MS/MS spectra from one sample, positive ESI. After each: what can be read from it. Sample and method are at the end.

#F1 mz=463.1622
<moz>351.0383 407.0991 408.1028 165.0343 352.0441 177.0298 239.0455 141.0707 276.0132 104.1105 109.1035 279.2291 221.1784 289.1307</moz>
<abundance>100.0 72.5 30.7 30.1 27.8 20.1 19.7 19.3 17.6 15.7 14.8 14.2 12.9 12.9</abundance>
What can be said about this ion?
Precursor loses C4H8 to 407.0991. By mass alone: 141.0707 C11H9+. It comes off at 355 s.

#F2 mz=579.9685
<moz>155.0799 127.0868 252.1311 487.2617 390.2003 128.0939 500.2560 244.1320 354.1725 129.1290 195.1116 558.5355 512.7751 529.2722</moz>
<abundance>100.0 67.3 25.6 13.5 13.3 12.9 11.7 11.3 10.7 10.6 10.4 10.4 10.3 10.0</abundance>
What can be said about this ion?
By mass alone: 127.0868 C6H11N2O+. It comes off at 158 s.

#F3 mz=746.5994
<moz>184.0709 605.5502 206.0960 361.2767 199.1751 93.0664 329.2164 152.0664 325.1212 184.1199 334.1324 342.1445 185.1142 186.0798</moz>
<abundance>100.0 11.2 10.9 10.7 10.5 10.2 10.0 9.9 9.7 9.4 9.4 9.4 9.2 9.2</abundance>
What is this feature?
Unknown. It comes off at 273 s.

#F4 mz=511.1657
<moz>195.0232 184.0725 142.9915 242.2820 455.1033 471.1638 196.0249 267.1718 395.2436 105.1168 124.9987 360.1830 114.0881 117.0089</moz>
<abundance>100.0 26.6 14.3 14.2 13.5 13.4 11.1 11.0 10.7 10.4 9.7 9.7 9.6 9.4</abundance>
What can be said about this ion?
Precursor loses C4H8 to 455.1033. It comes off at 395 s.

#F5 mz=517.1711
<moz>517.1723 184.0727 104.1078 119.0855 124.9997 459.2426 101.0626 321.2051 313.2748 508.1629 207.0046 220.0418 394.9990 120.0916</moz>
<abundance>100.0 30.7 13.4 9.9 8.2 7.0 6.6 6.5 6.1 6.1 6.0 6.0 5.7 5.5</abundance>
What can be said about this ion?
By mass alone: 119.0855 C9H11+, 104.1078 C5H14NO+. Often a marker: 104.1078 (choline); isomers are possible. It comes off at 347 s.

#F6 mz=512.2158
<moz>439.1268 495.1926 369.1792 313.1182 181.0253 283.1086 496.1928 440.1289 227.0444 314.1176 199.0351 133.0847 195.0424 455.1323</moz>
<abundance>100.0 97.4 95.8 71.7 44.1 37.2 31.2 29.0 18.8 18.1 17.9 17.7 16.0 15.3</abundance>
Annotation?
Tentative formulas, best first: C30H30N3O5+ (76% of fragment height). It comes off at 346 s.

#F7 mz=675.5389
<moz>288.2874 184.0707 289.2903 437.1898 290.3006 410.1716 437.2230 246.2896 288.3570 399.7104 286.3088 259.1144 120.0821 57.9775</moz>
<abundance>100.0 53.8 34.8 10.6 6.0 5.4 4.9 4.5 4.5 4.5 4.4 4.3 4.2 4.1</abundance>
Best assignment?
Tentative composition C37H76N2O6P+. A better scan would help confirm this. It comes off at 331 s.

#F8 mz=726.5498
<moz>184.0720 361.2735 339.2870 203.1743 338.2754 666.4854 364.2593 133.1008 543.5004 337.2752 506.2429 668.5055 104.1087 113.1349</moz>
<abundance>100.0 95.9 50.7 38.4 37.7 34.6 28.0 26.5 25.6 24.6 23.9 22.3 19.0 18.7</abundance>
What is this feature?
By mass alone: 133.1008 C10H13+. It comes off at 383 s.

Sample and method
Organism listed for the study: Pseudomonas aeruginosa group
Mass spectrometer: maXis
Study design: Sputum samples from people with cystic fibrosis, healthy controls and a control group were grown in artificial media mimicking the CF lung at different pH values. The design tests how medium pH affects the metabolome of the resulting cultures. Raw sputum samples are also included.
Material: sputum (uncultured)
Study: WinCF pH Experiments
